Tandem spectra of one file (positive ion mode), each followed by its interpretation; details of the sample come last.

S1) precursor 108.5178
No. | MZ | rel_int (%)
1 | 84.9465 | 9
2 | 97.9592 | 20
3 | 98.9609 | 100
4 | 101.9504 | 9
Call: Reads as inorganic or metal-containing ion. Estimated probability 0.80. Eluted at 731 s.

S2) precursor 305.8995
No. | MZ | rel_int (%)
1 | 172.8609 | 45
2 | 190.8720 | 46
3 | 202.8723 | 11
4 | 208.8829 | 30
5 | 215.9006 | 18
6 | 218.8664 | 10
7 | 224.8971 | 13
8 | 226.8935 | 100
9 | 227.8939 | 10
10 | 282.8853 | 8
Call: Reads as inorganic or metal-containing ion. Estimated probability 0.80. Eluted at 742 s.

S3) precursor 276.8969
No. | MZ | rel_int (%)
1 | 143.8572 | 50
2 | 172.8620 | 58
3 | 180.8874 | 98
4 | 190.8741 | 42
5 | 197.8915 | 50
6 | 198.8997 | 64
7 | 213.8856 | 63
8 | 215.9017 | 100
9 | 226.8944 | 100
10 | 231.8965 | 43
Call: Reads as inorganic or metal-containing ion. Estimated probability 0.80. Eluted at 744 s.

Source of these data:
Source: Homo sapiens
Instrument: maXis
Method: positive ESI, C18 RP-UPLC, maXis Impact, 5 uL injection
Material: breast milk
Clinical group: healthy
Extract: methanol-water (4:1)
Tags: breast milk, GNPS, SEED CMI
